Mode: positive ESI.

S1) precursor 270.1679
    270.1678 | 1000 <C12H25NNaO4+ (precursor)>
    182.0872 | 31
    181.0838 | 137 <C8H14NaO3+ (C4H11NO lost)>
    123.0417 | 123 <C5H8NaO2+ (C7H17NO2 lost)>
    120.0811 | 44 <C8H10N+ (C4H15NaO4 lost)>
    91.8676 | 15
    86.0966 | 17 <C5H12N+ (C7H13NaO4 lost)>
    84.0445 | 17 <C4H6NO+ (C8H19NaO3 lost)>
    70.0655 | 32 <C4H8N+>
    69.0705 | 8 <C5H9+>
    67.0277 | 7
What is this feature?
Ion C12H25NNaO4+, likely [M+Na]+ of C12H25NO4; structure open. Another ion of the same compound would help confirm this. (p = 0.90). Eluted at 138 s.

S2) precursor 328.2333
    284.1782 | 39
    283.1752 | 763 <C12H27O7+ (C2H7N lost)>
    239.1484 | 48 <C10H23O6+ (C4H11NO lost)>
    230.1584 | 83
    229.1554 | 49
    195.1236 | 39
    177.1118 | 228 <C8H17O4+ (C6H17NO3 lost)>
    133.0860 | 650 <C6H13O3+ (C8H21NO4 lost)>
    110.0714 | 90
    89.0599 | 1000 <C4H9O2+>
    87.0434 | 35
    86.0966 | 91
    71.0689 | 79
    70.0655 | 188
Annotation?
Tentatively CCOCCOCCOCCOCCOCCOCCO (C14H30O7, [M+NH4]+). (p = 0.61). Eluted at 96 s.
Possible structures for C14H30O7 [M+NH4]+ (probability): CCOCCOCCOCCOCCOCCOCCO 0.61; something else 0.39

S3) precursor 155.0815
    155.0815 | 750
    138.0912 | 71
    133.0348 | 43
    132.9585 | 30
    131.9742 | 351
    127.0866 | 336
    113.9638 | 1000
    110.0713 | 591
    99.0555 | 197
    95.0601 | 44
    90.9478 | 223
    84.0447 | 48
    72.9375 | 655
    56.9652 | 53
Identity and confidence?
Ion formula probably C7H11N2O2+. Much of the strong signal is not assigned to this ion. Eluted at 59 s.

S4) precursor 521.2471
    521.2463 | 162 <C22H33N8O7+ (precursor)>
    503.2350 | 250 <C22H31N8O6+ (H2O lost)>
    422.1785 | 217 <C17H24N7O6+ (C5H9NO lost)>
    404.1664 | 234
    267.1081 | 113
    265.1413 | 117 <C11H17N6O2+>
    232.1269 | 155
    231.1243 | 648 <C12H15N4O+>
    156.0770 | 151 <C6H10N3O2+>
    129.1027 | 263 <C6H13N2O+>
    110.0715 | 1000 <C5H8N3+>
    86.0967 | 126 <C5H12N+>
    84.0810 | 855 <C5H10N+>
    70.0656 | 184 <C4H8N+>
What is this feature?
Ion C22H33N8O7+, likely [M+H]+ of C22H32N8O7; structure open. (p = 0.71). Eluted at 32 s.

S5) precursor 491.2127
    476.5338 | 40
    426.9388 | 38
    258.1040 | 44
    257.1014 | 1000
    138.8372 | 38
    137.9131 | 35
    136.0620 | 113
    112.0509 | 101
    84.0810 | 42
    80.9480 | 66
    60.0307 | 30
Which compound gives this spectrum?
Fragments with one fitting formula: 136.0620 C5H6N5+, 112.0509 C4H6N3O+. Eluted at 22 s.

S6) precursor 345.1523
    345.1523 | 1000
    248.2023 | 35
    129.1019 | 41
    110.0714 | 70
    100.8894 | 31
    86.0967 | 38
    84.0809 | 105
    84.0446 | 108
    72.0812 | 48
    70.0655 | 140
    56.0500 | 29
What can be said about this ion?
Ranked ion formulas (unconfirmed): C12H21N6O6+ 0.33. Fragments with one fitting formula: 129.1019 C6H13N2O+, 110.0714 C5H8N3+, 86.0967 C5H12N+, 84.0809 C5H10N+, 84.0446 C4H6NO+, 72.0812 C4H10N+, 70.0655 C4H8N+, 56.0500 C3H6N+. Commonly read as 110.0714 (histidine immonium), 86.0967 (leucine or isoleucine immonium), 84.0809 (lysine or pipecolate immonium), though other structures fit. Eluted at 78 s.

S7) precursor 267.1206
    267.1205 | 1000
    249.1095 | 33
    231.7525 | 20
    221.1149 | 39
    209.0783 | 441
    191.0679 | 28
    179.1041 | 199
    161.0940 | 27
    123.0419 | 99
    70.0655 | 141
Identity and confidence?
Fragments with one fitting formula: 70.0655 C4H8N+. Commonly read as 70.0655 (proline immonium), though other structures fit. Eluted at 140 s.

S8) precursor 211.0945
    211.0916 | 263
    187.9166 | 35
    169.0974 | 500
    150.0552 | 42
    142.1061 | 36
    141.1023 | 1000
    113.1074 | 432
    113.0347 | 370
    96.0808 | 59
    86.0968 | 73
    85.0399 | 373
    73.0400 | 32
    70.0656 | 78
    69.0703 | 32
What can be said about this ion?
Ion formula probably C9H16NaO4+. Another ion of the same compound would help confirm this. Much of the strong signal is not assigned to this ion. Eluted at 42 s.

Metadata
Sample origin: Pseudomonas psychrophila
Acquired on: Q Exactive
Preparation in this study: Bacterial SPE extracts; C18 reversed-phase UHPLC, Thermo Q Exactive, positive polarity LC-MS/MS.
Study design: Extracts of Pseudomonas psychrophila isolates from cheese were profiled by untargeted LC-MS/MS. Some cultures were grown with added iron (3 mM Fe), alongside blanks and standard mixes.
Sample metadata: method: C18 RP, positive, Q Exactive
Title: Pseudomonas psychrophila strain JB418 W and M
